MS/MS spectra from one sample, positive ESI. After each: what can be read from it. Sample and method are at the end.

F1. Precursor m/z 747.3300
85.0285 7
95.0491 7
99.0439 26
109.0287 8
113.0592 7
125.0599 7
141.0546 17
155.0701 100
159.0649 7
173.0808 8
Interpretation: Fragments with one fitting formula: 155.0701 C8H11O3+, 141.0546 C7H9O3+, 125.0599 C7H9O2+, 109.0287 C6H5O2+, 99.0439 C5H7O2+, 95.0491 C6H7O+, 85.0285 C4H5O2+. Candidate ion formulas, none certain: C49H47O7+, score 0.35. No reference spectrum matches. RT 274 s.

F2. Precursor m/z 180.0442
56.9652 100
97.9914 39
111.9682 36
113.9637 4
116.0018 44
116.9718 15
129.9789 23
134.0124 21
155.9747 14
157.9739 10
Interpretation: Reads as calcium adduct ion (CaC6H10N3O+). (p = 0.52). RT 274 s.

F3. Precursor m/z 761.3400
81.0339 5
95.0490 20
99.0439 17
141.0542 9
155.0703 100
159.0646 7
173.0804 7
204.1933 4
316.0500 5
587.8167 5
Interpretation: Fragments with one fitting formula: 155.0703 C8H11O3+, 99.0439 C5H7O2+, 95.0490 C6H7O+. Formula: undetermined. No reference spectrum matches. RT 276 s.

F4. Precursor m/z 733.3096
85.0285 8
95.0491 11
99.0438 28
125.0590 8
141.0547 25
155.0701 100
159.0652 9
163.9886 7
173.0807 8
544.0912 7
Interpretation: Fragments with one fitting formula: 159.0652 C7H11O4+, 155.0701 C8H11O3+, 141.0547 C7H9O3+, 99.0438 C5H7O2+, 95.0491 C6H7O+, 85.0285 C4H5O2+. Formula: undetermined. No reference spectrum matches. RT 277 s.

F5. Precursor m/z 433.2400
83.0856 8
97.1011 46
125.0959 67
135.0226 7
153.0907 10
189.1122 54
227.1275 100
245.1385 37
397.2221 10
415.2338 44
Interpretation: Reads as magnesium adduct ion (MgC18H39N3O5S+). (p = 0.54). RT 278 s.

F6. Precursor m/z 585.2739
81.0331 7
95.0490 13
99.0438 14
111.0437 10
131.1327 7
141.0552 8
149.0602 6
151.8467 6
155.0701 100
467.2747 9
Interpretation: Best ion formula, uncertain: C25H45O15+. A better scan would help confirm this. (p = 0.70). RT 278 s.
Peak formulas, by exact mass: m/z 81.0331 C5H5O+; m/z 95.0490 C6H7O+; m/z 99.0438 C5H7O2+; m/z 111.0437 C6H7O2+; m/z 141.0552 C7H9O3+; m/z 149.0602 C9H9O2+; m/z 155.0701 C8H11O3+

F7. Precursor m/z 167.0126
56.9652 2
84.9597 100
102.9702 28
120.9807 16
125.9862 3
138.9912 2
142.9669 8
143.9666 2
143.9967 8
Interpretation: Reads as calcium adduct ion (CaC5H7N2O2+). (p = 0.86). RT 280 s.

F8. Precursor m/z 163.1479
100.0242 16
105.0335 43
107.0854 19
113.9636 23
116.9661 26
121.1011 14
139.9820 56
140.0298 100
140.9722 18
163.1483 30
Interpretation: Composition C12H19+; not identified further. A better scan would help confirm this. Some main peaks are unassigned, so the spectrum may be mixed. RT 280 s.

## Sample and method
Species: Homo sapiens
Acquired on: Q Exactive
Material: saliva
Extract: 80% methanol
Time: 12:00 h
Data set: SEED - Saliva Dataset
